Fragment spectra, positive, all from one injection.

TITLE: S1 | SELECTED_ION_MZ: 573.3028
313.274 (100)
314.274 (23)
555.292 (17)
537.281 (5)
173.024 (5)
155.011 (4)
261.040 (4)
Probably LPI 16:0, C25H49O12P, as [M+H]+. Eluted at 7.0 min.
Annotated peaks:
155.011: C3H8O5P+
261.040: C13H9O6+
313.274: C19H37O3+
537.281: C25H46O10P+ (loss of 2 H2O)
555.292: C25H48O11P+ (loss of H2O)

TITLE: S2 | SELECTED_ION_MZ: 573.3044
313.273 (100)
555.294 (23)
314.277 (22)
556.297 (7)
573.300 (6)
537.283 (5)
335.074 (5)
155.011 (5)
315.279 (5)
Probably LPI 16:0, C25H49O12P, as [M+H]+. Eluted at 7.1 min.
Annotated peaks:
155.011: C3H8O5P+
313.273: C19H37O3+
335.074: C9H20O11P+
537.283: C25H46O10P+ (loss of 2 H2O)
555.294: C25H48O11P+ (loss of H2O)
573.300: precursor

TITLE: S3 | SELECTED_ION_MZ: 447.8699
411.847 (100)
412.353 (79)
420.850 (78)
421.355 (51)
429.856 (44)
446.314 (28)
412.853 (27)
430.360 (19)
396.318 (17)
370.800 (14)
Losses from the precursor: H2O to 429.856, 2 H2O to 411.847. Formula: undetermined. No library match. Eluted at 7.1 min.

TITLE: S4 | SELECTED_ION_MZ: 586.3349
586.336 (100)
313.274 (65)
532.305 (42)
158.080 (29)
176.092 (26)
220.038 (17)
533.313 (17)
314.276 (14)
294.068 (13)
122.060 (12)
Ion C26H53NO11P+, likely [M+H]+ of C26H52NO11P; structure open. Eluted at 7.1 min.
Annotated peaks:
122.060: C7H8NO+
158.080: C7H12NO3+
176.092: C7H14NO4+
313.274: C19H37O3+
532.305: C26H47NO8P+ (loss of 3 H2O)
533.313: C26H48NO8P+•
586.336: precursor

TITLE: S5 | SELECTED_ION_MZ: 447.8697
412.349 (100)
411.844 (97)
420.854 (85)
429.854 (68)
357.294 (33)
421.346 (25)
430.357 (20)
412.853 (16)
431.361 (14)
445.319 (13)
Losses from the precursor: HCN to 420.854. Formula: undetermined. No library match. Eluted at 7.1 min.

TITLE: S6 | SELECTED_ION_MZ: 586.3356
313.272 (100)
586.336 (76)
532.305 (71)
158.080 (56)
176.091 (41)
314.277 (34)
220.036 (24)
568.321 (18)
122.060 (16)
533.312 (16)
Ion C26H53NO11P+, likely [M+H]+ of C26H52NO11P; structure open. Eluted at 7.1 min.
Annotated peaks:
122.060: C7H8NO+
158.080: C7H12NO3+
176.091: C7H14NO4+
220.036: C7H11NO5P+
313.272: C19H37O3+
532.305: C26H47NO8P+ (loss of 3 H2O)
533.312: C26H48NO8P+•
568.321: C26H51NO10P+ (loss of H2O)
586.336: precursor

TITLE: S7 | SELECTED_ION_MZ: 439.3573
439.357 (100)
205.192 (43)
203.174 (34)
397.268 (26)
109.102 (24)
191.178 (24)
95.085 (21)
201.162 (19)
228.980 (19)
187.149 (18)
The ion is C30H47O2+. Some main peaks are unassigned, so the spectrum may be mixed. Eluted at 7.2 min.

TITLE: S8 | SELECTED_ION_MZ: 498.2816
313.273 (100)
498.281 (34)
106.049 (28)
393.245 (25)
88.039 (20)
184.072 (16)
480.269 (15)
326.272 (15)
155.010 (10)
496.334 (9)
Tentatively the lipid LPS 16:0 (C22H44NO9P, [M+H]+). Eluted at 7.2 min.
Annotated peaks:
88.039: C3H6NO2+
106.049: C3H8NO3+
155.010: C3H8O5P+
184.072: C5H15NO4P+
313.273: C19H37O3+
480.269: C22H43NO8P+ (loss of H2O)
498.281: precursor

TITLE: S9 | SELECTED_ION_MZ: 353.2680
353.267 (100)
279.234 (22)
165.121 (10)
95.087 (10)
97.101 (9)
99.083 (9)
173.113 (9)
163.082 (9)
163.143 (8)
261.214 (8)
Tentative composition C21H37O4+. A better scan would help confirm this. Eluted at 7.2 min.

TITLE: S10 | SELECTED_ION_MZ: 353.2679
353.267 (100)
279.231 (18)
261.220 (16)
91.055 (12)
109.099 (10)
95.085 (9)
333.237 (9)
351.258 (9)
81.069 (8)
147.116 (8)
Tentative composition C21H37O4+. Eluted at 7.2 min.

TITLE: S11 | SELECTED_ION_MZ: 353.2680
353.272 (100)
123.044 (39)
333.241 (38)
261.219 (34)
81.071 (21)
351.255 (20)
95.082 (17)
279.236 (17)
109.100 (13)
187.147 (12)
Small ions: 109.100 C8H13+, 81.071 C6H9+. Formula: undetermined. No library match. Eluted at 7.2 min.

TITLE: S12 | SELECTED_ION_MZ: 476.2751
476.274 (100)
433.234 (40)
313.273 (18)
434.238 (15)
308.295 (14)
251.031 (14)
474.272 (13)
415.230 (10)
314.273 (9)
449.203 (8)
Probably LPE 16:0, C21H44NO7P, as [M+Na]+. Eluted at 7.2 min.
Annotated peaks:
308.295: C20H38NO+
313.273: C19H37O3+
433.234: C19H39NaO7P+ (loss of C2H5N)
476.274: precursor

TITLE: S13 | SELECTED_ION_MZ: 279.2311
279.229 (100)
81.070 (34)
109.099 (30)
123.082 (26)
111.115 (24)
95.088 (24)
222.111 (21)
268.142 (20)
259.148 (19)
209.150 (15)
The ion is C18H31O2+. A better scan would help confirm this. Some main peaks are unassigned, so the spectrum may be mixed. Eluted at 7.2 min.

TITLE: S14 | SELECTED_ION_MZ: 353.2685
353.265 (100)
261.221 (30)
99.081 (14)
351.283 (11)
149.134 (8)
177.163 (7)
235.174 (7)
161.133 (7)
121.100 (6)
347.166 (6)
Ion C21H37O4+, likely [M+H]+ of C21H36O4; structure open. Eluted at 7.3 min.

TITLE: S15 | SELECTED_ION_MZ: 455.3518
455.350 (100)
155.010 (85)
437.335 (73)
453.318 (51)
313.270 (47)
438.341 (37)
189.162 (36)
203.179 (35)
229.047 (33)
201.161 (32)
Tentative composition C30H47O3+. A better scan would help confirm this. Eluted at 7.3 min.

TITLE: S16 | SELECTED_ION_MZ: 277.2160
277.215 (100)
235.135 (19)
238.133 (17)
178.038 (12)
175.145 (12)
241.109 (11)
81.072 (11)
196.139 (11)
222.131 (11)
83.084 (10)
The ion is C18H29O2+. A better scan would help confirm this. Eluted at 7.4 min.

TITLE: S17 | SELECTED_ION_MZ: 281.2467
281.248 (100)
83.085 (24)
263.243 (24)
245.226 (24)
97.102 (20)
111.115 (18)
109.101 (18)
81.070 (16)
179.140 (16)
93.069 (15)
The ion is C18H33O2+. Eluted at 7.4 min.

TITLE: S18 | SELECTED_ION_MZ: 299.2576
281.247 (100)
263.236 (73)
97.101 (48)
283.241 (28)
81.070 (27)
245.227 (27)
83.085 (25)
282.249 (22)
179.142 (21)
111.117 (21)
The ion is C18H35O3+. Eluted at 7.4 min.
Annotated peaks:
81.070: C6H9+
83.085: C6H11+
97.101: C7H13+
111.117: C8H15+
245.227: C18H29+ (loss of 3 H2O)
263.236: C18H31O+ (loss of 2 H2O)
281.247: C18H33O2+ (loss of H2O)

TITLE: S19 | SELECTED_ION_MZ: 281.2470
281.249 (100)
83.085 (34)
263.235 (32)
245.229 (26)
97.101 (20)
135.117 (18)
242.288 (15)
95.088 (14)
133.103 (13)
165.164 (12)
The ion is C18H33O2+. Eluted at 7.4 min.

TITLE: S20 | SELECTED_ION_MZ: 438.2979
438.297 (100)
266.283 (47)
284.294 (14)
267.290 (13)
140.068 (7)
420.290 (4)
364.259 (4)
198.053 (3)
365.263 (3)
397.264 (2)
Probably LPE O-16:1, C21H44NO6P, as [M+H]+. Eluted at 7.4 min.
Annotated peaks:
266.283: C18H36N+
284.294: C18H38NO+
364.259: C18H39NO4P+ (loss of C3H6O2)
438.297: precursor

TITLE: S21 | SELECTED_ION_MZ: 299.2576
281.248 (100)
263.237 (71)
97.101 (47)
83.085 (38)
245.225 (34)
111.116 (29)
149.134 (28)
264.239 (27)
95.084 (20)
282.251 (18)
The ion is C18H35O3+. Eluted at 7.4 min.
Annotated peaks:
83.085: C6H11+
95.084: C7H11+
97.101: C7H13+
111.116: C8H15+
245.225: C18H29+ (loss of 3 H2O)
263.237: C18H31O+ (loss of 2 H2O)
281.248: C18H33O2+ (loss of H2O)

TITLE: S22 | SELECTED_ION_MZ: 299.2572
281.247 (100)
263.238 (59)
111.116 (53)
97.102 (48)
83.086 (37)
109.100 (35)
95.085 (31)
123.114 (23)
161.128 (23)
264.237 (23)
The ion is C18H35O3+. Eluted at 7.4 min.
Annotated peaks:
83.086: C6H11+
95.085: C7H11+
97.102: C7H13+
109.100: C8H13+
111.116: C8H15+
263.238: C18H31O+ (loss of 2 H2O)
281.247: C18H33O2+ (loss of H2O)

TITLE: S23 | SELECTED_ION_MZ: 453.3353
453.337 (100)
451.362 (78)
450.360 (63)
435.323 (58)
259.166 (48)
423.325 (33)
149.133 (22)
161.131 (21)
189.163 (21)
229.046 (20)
Tentative composition C30H45O3+. A better scan would help confirm this. Eluted at 7.5 min.

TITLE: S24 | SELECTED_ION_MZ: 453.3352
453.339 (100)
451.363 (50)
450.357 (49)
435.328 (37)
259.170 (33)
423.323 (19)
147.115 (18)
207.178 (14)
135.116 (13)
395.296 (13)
Losses from the precursor: CH2O to 423.323. Small ions: 135.116 C10H15+. Formula: undetermined. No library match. Eluted at 7.5 min.

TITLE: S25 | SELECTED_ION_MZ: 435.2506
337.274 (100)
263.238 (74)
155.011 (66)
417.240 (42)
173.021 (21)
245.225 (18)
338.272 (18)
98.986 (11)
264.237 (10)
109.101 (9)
Tentatively the lipid LPA 18:2 (C21H39O7P, [M+H]+). Eluted at 7.5 min.
Annotated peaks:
109.101: C8H13+
155.011: C3H8O5P+
245.225: C18H29+
263.238: C18H31O+
337.274: C21H37O3+ (loss of H3PO4)
417.240: C21H38O6P+ (loss of H2O)

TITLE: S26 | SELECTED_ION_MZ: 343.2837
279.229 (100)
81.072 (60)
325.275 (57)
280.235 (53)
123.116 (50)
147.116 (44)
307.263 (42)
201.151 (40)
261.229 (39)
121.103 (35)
Tentative composition C20H39O4+. Some main peaks are unassigned, so the spectrum may be mixed. Eluted at 7.5 min.

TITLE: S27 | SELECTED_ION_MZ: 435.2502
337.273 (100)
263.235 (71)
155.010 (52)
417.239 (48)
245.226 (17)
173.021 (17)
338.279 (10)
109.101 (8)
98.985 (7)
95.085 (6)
Tentatively the lipid LPA 18:2 (C21H39O7P, [M+H]+). Eluted at 7.6 min.
Annotated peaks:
95.085: C7H11+
98.985: H4O4P+
109.101: C8H13+
155.010: C3H8O5P+
173.021: C3H10O6P+
245.226: C18H29+
263.235: C18H31O+
337.273: C21H37O3+ (loss of H3PO4)
417.239: C21H38O6P+ (loss of H2O)

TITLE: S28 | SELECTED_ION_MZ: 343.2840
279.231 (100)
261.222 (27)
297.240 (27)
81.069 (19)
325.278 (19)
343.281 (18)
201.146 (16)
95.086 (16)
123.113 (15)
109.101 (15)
Ion C20H39O4+, likely [M+H]+ of C20H38O4; structure open. Eluted at 7.6 min.
Annotated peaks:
81.069: C6H9+
95.086: C7H11+
109.101: C8H13+
201.146: C11H21O3+
261.222: C18H29O+ (loss of C2H10O3)
279.231: C18H31O2+ (loss of C2H8O2)
297.240: C18H33O3+ (loss of C2H6O)
343.281: precursor

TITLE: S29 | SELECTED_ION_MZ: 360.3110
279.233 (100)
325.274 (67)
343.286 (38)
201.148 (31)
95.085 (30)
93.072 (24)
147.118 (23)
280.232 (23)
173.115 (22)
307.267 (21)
Tentative composition C20H42NO4+. Eluted at 7.6 min.

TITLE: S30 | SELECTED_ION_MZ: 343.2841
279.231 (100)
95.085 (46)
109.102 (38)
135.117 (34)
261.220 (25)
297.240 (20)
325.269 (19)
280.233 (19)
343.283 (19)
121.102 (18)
Ion C20H39O4+, likely [M+H]+ of C20H38O4; structure open. Eluted at 7.6 min.
Annotated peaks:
95.085: C7H11+
109.102: C8H13+
135.117: C10H15+
261.220: C18H29O+ (loss of C2H10O3)
279.231: C18H31O2+ (loss of C2H8O2)
297.240: C18H33O3+ (loss of C2H6O)
343.283: precursor

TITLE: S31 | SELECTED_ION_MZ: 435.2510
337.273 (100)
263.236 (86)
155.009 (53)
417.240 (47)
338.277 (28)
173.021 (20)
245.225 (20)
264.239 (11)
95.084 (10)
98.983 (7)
Tentatively the lipid LPA 18:2 (C21H39O7P, [M+H]+). Eluted at 7.6 min.
Annotated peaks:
95.084: C7H11+
98.983: H4O4P+
155.009: C3H8O5P+
245.225: C18H29+
263.236: C18H31O+
337.273: C21H37O3+ (loss of H3PO4)
417.240: C21H38O6P+ (loss of H2O)

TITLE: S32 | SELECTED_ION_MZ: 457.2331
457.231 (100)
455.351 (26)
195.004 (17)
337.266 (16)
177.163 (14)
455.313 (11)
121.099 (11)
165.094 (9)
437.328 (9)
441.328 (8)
Tentative composition C21H39NaO7P+. Eluted at 7.6 min.

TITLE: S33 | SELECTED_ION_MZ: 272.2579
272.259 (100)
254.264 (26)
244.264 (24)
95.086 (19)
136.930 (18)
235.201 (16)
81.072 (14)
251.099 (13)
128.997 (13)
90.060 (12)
Tentative composition C16H34NO2+. Eluted at 7.6 min.

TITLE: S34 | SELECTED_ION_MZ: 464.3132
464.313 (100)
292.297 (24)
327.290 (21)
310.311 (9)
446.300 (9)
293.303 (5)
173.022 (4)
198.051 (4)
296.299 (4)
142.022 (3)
Tentative composition C23H47NO6P+. Eluted at 7.6 min.
Annotated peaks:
198.051: C5H13NO5P+
292.297: C20H38N+
310.311: C20H40NO+
327.290: C20H39O3+
446.300: C23H45NO5P+ (loss of H2O)
464.313: precursor

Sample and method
Species: Mus musculus
Instrument: maXis
Preparation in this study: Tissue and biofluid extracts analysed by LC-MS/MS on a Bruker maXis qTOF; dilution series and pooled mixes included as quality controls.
Material: feces
Dataset: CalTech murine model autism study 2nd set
